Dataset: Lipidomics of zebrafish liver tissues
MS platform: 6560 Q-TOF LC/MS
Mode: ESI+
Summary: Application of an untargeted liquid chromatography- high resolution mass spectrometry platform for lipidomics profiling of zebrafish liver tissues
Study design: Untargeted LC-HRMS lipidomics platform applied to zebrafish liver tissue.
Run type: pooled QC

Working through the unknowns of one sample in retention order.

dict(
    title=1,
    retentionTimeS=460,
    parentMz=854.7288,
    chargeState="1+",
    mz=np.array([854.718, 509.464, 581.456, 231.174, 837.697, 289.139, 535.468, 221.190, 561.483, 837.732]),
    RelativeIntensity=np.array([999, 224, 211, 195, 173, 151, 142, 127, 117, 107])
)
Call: Ion formula C54H96NO6+; adduct and structure open.

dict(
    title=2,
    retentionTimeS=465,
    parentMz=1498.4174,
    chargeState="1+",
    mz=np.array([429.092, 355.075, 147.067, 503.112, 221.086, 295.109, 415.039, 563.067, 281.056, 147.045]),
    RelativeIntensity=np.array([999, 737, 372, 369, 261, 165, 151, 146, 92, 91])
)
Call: Reads as siloxane background ion.

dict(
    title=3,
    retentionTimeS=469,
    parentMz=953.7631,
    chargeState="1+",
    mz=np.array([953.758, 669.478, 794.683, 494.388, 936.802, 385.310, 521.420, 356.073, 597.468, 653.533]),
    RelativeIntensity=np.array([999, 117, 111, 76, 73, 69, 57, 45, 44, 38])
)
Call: Ion formula C61H102NaO6+; adduct and structure open. Another ion of the same compound would help confirm this.

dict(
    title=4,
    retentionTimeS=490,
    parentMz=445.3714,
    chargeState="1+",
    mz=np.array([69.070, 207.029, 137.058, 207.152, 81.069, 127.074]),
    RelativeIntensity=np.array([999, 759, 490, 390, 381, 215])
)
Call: Ion formula probably C29H49O3+.

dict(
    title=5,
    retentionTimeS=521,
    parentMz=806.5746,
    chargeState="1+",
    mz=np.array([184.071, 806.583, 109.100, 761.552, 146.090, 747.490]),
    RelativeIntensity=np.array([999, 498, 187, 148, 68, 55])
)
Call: Ion formula probably C46H81NO8P+. A better scan would help confirm this.

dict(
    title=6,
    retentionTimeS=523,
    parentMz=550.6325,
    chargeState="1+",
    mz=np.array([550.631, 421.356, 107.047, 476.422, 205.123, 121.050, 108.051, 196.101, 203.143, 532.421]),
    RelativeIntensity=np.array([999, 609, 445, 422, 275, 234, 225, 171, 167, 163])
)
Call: Ion formula probably C38H80N+. Much of the strong signal is not assigned to this ion.

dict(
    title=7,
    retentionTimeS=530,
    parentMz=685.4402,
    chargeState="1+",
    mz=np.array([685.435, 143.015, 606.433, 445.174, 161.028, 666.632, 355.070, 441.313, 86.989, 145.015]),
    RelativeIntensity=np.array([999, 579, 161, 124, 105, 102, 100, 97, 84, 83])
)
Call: Ion formula probably C42H63NaO4P+. Another ion of the same compound would help confirm this.

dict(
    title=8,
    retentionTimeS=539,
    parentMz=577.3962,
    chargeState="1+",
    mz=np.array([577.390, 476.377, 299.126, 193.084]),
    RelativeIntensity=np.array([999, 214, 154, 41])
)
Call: Ion formula C28H58NaO10+; adduct and structure open. Another ion of the same compound would help confirm this.

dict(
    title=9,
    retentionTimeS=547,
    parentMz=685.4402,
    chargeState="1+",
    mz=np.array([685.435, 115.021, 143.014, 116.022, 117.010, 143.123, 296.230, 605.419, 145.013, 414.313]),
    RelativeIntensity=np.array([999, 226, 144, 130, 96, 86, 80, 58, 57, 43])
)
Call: Ion formula probably C42H63NaO4P+. Another ion of the same compound would help confirm this.

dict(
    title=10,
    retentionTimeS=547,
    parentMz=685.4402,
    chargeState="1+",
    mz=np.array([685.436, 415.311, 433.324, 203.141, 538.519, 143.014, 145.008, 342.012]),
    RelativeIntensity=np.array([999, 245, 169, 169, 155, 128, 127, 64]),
    ion=["precursor", "", "", "C12H20NaO+", "", "", "", ""]
)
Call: Tentatively Tris(2,4-di-tert-butylphenyl)phosphate, CC(C)(C)c1ccc(OP(=O)(Oc2ccc(C(C)(C)C)cc2C(C)(C)C)Oc2ccc(C(C)(C)C)cc2C(C)(C)C)c(C(C)(C)C)c1 or a related isomer (C42H63O4P, [M+Na]+). Another ion of the same compound would help confirm this.

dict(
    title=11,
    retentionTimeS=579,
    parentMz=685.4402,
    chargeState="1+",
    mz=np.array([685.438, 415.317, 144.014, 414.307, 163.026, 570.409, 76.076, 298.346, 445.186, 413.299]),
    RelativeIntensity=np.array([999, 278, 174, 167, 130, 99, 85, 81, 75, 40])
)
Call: Ion formula C42H63NaO4P+; adduct and structure open. Another ion of the same compound would help confirm this.

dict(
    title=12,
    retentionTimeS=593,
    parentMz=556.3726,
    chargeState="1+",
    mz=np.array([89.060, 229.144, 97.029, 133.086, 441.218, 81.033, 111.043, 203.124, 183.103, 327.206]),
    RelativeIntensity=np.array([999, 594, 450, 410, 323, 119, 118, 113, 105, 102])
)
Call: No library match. Formula: undetermined. By mass alone: 133.086 C6H13O3+, 89.060 C4H9O2+. Often a marker: 133.086 (polyethylene glycol unit), 89.060 (polyethylene glycol unit); isomers are possible.

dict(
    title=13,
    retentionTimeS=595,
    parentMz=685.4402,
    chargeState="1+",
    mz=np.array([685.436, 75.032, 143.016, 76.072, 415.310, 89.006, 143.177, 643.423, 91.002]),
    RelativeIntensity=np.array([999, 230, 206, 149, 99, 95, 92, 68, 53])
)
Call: Ion formula C42H63NaO4P+; adduct and structure open. Another ion of the same compound would help confirm this.

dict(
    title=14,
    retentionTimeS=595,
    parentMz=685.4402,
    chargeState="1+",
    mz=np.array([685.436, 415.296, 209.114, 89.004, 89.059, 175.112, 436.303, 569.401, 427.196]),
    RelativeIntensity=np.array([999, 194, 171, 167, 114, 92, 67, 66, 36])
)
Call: Ion formula probably C42H63NaO4P+. Another ion of the same compound would help confirm this.

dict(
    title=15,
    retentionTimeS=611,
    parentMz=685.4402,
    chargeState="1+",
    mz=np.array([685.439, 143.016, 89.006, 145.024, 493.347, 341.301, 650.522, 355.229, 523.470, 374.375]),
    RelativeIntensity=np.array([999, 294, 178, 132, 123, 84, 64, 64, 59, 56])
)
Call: Ion formula C42H63NaO4P+; adduct and structure open. Another ion of the same compound would help confirm this.
